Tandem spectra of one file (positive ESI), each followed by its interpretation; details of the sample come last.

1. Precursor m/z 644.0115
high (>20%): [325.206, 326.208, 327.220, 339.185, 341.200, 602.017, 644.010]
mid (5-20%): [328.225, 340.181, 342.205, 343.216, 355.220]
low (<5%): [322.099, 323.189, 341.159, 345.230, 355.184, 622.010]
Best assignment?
Likely inorganic or metal-containing ion. This scan alone may not settle the call. Eluted at 0.0 min.

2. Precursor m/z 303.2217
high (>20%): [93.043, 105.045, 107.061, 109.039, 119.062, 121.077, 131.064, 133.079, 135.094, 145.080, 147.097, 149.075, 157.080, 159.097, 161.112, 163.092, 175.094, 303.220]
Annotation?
Formula: undetermined. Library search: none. Eluted at 0.1 min.

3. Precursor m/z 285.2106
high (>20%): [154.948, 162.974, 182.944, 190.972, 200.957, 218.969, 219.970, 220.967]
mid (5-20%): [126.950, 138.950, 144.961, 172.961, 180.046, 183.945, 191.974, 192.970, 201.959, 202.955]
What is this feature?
Likely inorganic or metal-containing ion. Eluted at 0.2 min.

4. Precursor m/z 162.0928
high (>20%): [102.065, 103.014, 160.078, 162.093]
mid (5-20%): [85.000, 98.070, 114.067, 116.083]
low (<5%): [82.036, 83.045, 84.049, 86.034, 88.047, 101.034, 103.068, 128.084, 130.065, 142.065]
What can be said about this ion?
Fragments with one fitting formula: 130.065 C9H8N+. Formula: undetermined. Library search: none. Eluted at 0.2 min.

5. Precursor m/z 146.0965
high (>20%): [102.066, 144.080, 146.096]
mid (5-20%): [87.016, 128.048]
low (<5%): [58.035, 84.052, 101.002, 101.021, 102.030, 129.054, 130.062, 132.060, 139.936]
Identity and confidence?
Fragments with one fitting formula: 144.080 C10H10N+. Tentative formulas, best first: C10H12N+ (score 0.25, explains 21%). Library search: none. Eluted at 0.2 min.

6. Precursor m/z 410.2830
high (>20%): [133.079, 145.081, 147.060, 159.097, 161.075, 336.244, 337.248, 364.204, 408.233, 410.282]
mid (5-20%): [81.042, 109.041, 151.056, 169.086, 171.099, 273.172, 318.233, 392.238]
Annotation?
Formula: undetermined. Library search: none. Eluted at 0.4 min.

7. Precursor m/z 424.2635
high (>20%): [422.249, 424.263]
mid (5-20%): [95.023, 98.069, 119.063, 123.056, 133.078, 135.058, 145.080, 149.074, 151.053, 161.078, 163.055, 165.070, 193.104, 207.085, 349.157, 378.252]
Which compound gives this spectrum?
Fragments with one fitting formula: 95.023 C4H3N2O+. Formula: undetermined. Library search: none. Eluted at 0.4 min.

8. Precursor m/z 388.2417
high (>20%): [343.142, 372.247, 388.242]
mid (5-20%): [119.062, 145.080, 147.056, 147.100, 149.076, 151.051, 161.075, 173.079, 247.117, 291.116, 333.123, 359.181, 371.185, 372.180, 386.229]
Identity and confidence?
Formula: undetermined. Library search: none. Eluted at 0.5 min.

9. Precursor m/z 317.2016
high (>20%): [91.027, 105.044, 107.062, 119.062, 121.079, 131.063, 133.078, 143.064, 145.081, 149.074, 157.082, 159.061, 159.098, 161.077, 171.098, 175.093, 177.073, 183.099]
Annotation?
Formula: undetermined. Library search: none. Eluted at 0.5 min.

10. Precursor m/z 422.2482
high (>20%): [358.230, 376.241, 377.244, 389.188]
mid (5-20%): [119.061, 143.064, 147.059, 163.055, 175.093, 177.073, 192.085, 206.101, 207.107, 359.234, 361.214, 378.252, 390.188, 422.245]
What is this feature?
Losses from the precursor: CH2O2 to 376.241. Formula: undetermined. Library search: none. Eluted at 0.6 min.

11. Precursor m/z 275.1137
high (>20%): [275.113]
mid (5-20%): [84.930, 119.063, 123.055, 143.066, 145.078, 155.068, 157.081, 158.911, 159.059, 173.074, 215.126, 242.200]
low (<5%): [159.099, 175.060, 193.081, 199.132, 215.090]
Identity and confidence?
Fragments with one fitting formula: 123.055 C6H7N2O+. Formula: undetermined. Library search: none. Eluted at 0.7 min.

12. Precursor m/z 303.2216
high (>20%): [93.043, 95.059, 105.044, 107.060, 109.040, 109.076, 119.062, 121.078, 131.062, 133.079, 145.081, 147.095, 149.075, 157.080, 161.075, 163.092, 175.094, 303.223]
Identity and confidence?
Formula: undetermined. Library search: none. Eluted at 0.7 min.

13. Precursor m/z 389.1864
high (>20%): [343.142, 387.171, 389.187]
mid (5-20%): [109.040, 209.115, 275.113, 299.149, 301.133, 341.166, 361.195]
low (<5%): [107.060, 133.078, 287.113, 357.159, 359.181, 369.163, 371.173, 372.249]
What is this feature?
Losses from the precursor: CH4O to 357.159. Fragments with one fitting formula: 109.040 C5H5N2O+, 107.060 C6H7N2+. Tentative formulas, best first: C16H29N4O5S+ (score 0.19, explains 52%). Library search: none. Eluted at 0.8 min.

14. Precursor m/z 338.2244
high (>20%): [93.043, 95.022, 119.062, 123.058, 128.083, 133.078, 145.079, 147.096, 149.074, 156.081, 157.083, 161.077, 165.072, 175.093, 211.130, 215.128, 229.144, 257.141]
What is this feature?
Fragments with one fitting formula: 156.081 C11H10N+. Formula: undetermined. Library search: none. Eluted at 0.8 min.

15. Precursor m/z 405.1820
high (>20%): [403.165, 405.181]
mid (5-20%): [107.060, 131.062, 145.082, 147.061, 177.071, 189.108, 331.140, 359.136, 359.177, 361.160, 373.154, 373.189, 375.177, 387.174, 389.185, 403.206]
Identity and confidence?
Tentative composition C24H25N2O4+. Eluted at 0.8 min.

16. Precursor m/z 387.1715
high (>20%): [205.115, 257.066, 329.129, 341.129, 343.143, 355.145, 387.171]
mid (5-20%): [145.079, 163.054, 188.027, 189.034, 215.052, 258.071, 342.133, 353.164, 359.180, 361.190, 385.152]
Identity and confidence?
Likely calcium adduct ion: CaC18H30NO4Na+. Eluted at 1.0 min.

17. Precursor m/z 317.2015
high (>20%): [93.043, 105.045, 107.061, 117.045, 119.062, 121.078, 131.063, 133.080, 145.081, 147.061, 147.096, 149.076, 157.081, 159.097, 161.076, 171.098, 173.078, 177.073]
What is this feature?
Fragments with one fitting formula: 117.045 C7H5N2+, 107.061 C6H7N2+, 105.045 C6H5N2+. Formula: undetermined. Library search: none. Eluted at 1.2 min.

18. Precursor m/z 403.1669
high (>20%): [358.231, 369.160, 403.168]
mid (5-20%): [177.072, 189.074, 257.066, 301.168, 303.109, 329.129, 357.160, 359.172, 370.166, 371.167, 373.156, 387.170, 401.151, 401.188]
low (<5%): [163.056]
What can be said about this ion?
Tentative formulas, best first: C21H24FN2O5+ (score 0.34, explains 55%). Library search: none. Eluted at 1.3 min.

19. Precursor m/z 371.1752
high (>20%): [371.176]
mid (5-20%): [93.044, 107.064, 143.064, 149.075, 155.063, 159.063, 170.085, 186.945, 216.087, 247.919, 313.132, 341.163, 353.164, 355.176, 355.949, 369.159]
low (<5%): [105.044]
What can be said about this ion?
Tentative composition C19H24ClN6+. This ion alone may not settle the call. Eluted at 1.4 min.

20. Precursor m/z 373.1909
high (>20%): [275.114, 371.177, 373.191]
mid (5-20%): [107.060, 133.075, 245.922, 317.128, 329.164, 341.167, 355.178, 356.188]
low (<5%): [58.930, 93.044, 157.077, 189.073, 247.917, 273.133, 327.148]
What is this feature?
Losses from the precursor: C4H8 to 317.128. Fragments with one fitting formula: 107.060 C6H7N2+, 93.044 C5H5N2+. Formula: undetermined. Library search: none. Eluted at 1.5 min.

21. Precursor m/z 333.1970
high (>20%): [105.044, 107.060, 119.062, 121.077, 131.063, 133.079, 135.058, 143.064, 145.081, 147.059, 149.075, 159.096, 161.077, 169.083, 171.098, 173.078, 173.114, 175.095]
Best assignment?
Fragments with one fitting formula: 107.060 C6H7N2+, 105.044 C6H5N2+. Formula: undetermined. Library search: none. Eluted at 1.5 min.

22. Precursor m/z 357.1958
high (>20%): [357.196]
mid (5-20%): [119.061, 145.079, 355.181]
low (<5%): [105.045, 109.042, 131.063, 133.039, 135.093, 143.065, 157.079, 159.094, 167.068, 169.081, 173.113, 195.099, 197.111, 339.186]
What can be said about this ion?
Fragments with one fitting formula: 119.061 C7H7N2+, 105.045 C6H5N2+. Tentative formulas, best first: C16H29N4O3S+ (score 0.19, explains 55%). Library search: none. Eluted at 1.6 min.

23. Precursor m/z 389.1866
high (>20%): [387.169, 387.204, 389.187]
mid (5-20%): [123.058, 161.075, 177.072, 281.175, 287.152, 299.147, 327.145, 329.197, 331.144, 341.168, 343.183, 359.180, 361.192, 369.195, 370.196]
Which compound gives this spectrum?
Tentative composition C19H26ClN6O+. This scan alone may not settle the call. Eluted at 1.7 min.

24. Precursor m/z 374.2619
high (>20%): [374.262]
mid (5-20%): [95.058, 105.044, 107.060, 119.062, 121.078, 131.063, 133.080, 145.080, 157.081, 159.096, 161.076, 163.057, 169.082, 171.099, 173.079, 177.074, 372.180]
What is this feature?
Fragments with one fitting formula: 107.060 C6H7N2+, 105.044 C6H5N2+. Formula: undetermined. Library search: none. Eluted at 1.8 min.

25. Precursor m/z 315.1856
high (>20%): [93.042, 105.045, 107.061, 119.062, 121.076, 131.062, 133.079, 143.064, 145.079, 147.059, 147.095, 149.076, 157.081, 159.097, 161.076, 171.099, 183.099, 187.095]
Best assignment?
Fragments with one fitting formula: 107.061 C6H7N2+, 105.045 C6H5N2+. Formula: undetermined. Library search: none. Eluted at 1.8 min.

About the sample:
Organism or sample type: Sarcophyton trocheliophorum
Acquired on: maXis
Extract: dichloromethane-methanol (1:1)
Latitude and longitude as deposited: 7.18 N, 134.36 E
Method: C18 reverse phase, ESI positive, maXis
Material: soft coral tissue, dried
Data set: Sarcophyton coral samples from Palau
